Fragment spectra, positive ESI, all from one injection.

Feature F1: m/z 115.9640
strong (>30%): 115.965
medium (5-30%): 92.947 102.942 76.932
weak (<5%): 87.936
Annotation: Likely inorganic or metal-containing ion. Confidence 0.65. RT = 11.1 min

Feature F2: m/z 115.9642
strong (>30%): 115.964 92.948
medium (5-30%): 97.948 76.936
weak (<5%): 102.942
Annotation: Likely inorganic or metal-containing ion. Confidence 0.80. RT = 11.0 min

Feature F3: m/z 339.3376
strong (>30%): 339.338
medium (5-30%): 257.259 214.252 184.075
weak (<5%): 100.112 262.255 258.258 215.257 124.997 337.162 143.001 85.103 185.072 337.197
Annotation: Tentatively 1-cyclohexyl-3-tetradecylurea, CCCCCCCCCCCCCCNC(=O)NC1CCCCC1 or a related isomer (C21H42N2O, [M+H]+). This scan alone may not settle the call. Confidence 0.62. RT = 10.8 min.
Chance of each structure for C21H42N2O [M+H]+: 1-cyclohexyl-3-tetradecylurea, CCCCCCCCCCCCCCNC(=O)NC1CCCCC1: 62%; not listed: 38%
Peak assignments: m/z 100.112 C6H14N+; m/z 257.259 C15H33N2O+ (C6H10 lost); m/z 339.338 C21H43N2O+ (precursor)

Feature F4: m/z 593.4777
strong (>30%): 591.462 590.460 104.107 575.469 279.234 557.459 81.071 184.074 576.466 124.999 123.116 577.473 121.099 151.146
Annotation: By mass alone: 104.107 C5H14NO+. No formula scored well. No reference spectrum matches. RT = 11.1 min

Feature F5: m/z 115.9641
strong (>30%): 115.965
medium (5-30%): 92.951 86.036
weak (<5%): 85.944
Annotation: Likely inorganic or metal-containing ion. This scan alone may not settle the call. Confidence 0.78. RT = 11.1 min

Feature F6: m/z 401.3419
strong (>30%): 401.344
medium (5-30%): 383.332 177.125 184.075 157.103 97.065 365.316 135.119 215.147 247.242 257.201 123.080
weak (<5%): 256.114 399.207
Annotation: Neutral losses: H2O to 383.332. No formula scored well. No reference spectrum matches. RT = 11.1 min

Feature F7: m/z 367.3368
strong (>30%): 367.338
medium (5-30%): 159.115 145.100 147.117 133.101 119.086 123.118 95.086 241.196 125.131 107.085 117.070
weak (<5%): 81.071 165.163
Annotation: Tentative composition C27H43+. RT = 11.0 min

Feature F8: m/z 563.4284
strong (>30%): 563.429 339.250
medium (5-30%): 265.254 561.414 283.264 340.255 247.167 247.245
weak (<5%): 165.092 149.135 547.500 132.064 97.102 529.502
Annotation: Likely formula C32H60O6 ([M+Na]+, ion C32H60NaO6+). This scan alone may not settle the call. Confidence 0.72. RT = 10.8 min.
Peak assignments: m/z 97.102 C7H13+; m/z 247.167 C14H24NaO2+; m/z 265.254 C18H33O+; m/z 283.264 C18H35O2+; m/z 339.250 C18H36NaO4+; m/z 563.429 C32H60NaO6+ (precursor)

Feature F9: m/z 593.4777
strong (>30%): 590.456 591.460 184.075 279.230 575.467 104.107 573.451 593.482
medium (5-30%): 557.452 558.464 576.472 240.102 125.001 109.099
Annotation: Neutral losses: H2O to 575.467. By mass alone: 104.107 C5H14NO+. No formula scored well. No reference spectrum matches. RT = 11.1 min

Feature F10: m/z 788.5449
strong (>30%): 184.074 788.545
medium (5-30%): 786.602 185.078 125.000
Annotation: Probably PS 36:2, C42H78NO10P, as [M+H]+. Confidence 0.84. RT = 11.1 min.
Peak assignments: m/z 125.000 C2H6O4P+; m/z 184.074 C5H15NO4P+; m/z 788.545 C42H79NO10P+ (precursor)

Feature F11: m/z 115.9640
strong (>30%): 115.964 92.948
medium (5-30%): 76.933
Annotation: Likely inorganic or metal-containing ion. This scan alone may not settle the call. Confidence 0.78. RT = 11.1 min

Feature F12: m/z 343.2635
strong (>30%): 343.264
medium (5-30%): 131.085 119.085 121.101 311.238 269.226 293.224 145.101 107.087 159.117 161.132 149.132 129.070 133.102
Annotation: Tentatively the lipid FA 22:6 methyl ester (C23H34O2, [M+H]+). Confidence 0.53. RT = 11.2 min.
Peak assignments: m/z 119.085 C9H11+; m/z 121.101 C9H13+; m/z 129.070 C10H9+; m/z 131.085 C10H11+; m/z 145.101 C11H13+; m/z 149.132 C11H17+; m/z 159.117 C12H15+; m/z 161.132 C12H17+; m/z 269.226 C20H29+ (C3H6O2 lost); m/z 311.238 C22H31O+ (CH4O lost); m/z 343.264 C23H35O2+ (precursor)

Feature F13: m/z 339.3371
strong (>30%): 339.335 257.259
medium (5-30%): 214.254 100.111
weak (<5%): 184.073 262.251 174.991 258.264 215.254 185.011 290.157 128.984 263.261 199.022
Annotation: Tentatively 1-cyclohexyl-3-tetradecylurea, CCCCCCCCCCCCCCNC(=O)NC1CCCCC1 or a related isomer (C21H42N2O, [M+H]+). This scan alone may not settle the call. Confidence 0.62. RT = 10.8 min.
Chance of each structure for C21H42N2O [M+H]+: 1-cyclohexyl-3-tetradecylurea, CCCCCCCCCCCCCCNC(=O)NC1CCCCC1: 62%; not listed: 38%
Peak assignments: m/z 100.111 C6H14N+; m/z 214.254 C14H32N+; m/z 257.259 C15H33N2O+ (C6H10 lost); m/z 339.335 C21H43N2O+ (precursor)

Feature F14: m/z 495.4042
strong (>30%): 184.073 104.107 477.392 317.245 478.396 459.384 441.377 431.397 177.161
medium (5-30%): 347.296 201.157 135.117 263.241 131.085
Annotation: Neutral losses: 2 H2O to 459.384. By mass alone: 135.117 C10H15+, 104.107 C5H14NO+. No formula scored well. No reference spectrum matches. RT = 11.0 min

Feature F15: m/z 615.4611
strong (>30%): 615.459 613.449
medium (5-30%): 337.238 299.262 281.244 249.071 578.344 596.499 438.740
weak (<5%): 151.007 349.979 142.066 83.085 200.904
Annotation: Tentative composition C36H64NaO6+. This scan alone may not settle the call. RT = 11.1 min

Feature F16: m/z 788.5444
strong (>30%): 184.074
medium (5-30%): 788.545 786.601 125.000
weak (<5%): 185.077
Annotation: Probably PS 36:2, C42H78NO10P, as [M+H]+. Confidence 0.84. RT = 11.0 min.
Peak assignments: m/z 125.000 C2H6O4P+; m/z 184.074 C5H15NO4P+; m/z 788.545 C42H79NO10P+ (precursor)

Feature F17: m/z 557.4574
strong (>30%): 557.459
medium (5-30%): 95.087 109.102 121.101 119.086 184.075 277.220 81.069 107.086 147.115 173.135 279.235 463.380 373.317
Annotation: By mass alone: 121.101 C9H13+, 119.086 C9H11+, 107.086 C8H11+. No formula scored well. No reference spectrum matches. RT = 10.9 min

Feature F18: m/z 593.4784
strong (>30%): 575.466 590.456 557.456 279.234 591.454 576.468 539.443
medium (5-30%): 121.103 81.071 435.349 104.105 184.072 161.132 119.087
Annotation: Neutral losses: H2O to 575.466. By mass alone: 161.132 C12H17+. No formula scored well. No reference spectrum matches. RT = 11.0 min

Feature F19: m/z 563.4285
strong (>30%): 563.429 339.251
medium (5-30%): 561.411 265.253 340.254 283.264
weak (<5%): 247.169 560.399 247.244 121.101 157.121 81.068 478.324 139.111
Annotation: Likely formula C32H60O6 ([M+Na]+, ion C32H60NaO6+). This scan alone may not settle the call. Confidence 0.72. RT = 10.8 min.
Peak assignments: m/z 247.169 C16H23O2+; m/z 265.253 C18H33O+; m/z 339.251 C18H36NaO4+; m/z 563.429 C32H60NaO6+ (precursor)

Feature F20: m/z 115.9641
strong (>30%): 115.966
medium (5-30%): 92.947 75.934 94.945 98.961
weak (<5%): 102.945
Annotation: Likely inorganic or metal-containing ion. Confidence 0.65. RT = 11.1 min

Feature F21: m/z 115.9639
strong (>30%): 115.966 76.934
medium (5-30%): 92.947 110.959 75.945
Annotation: Likely inorganic or metal-containing ion. Confidence 0.65. RT = 10.9 min

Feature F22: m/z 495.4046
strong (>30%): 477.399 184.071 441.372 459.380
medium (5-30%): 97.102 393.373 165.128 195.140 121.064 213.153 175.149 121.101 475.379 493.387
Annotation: Neutral losses: 3 H2O to 441.372. By mass alone: 121.101 C9H13+, 121.064 C8H9O+, 97.102 C7H13+. No formula scored well. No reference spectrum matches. RT = 11.0 min

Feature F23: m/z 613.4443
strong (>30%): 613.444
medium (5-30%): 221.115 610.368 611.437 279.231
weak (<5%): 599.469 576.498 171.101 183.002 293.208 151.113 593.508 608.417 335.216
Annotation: Tentative composition C36H62NaO6+. RT = 10.9 min

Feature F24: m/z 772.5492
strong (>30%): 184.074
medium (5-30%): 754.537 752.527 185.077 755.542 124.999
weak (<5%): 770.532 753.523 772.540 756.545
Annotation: Tentatively the lipid PC 34:3;O (C42H78NO9P, [M+H]+). This scan alone may not settle the call. Confidence 0.66. RT = 11.0 min.
Peak assignments: m/z 124.999 C2H6O4P+; m/z 184.074 C5H15NO4P+; m/z 754.537 C42H77NO8P+ (H2O lost); m/z 772.540 C42H79NO9P+ (precursor)

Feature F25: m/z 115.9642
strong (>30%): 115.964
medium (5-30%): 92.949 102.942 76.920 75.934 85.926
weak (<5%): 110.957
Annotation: Likely inorganic or metal-containing ion. Confidence 0.80. RT = 10.9 min

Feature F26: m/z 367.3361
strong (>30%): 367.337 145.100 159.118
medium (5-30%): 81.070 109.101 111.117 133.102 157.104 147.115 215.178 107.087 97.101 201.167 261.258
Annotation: Composition C27H43+; not identified further. Likely class: Steroids and steroid derivatives. Confidence 0.99. RT = 11.0 min.
Peak assignments: m/z 81.070 C6H9+; m/z 97.101 C7H13+; m/z 109.101 C8H13+; m/z 111.117 C8H15+; m/z 133.102 C10H13+; m/z 159.118 C12H15+; m/z 215.178 C16H23+; m/z 261.258 C19H33+; m/z 367.337 C27H43+ (precursor)

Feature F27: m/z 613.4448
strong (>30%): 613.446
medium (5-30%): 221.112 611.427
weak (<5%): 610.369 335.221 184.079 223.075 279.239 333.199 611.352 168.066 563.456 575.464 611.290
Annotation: Tentative composition C36H62NaO6+. This scan alone may not settle the call. RT = 10.9 min

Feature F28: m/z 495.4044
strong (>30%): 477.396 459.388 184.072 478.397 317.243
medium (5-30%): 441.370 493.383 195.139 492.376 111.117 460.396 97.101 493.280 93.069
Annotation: By mass alone: 111.117 C8H15+, 97.101 C7H13+. No formula scored well. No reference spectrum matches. RT = 11.0 min

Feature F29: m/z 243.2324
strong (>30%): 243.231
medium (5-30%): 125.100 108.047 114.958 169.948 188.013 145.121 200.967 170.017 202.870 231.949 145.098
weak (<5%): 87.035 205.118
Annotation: Tentative composition C15H31O2+. This scan alone may not settle the call. RT = 11.1 min

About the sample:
Organism or sample type: Homo sapiens
Mass spectrometer: maXis 4G
Preparation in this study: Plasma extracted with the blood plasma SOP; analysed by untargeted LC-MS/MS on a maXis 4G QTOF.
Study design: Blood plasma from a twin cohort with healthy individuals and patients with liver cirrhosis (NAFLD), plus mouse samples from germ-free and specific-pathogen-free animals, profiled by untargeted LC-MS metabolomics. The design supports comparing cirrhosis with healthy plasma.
Clinical group: healthy
Material: blood plasma
Study: Nobel twin study blood plasma
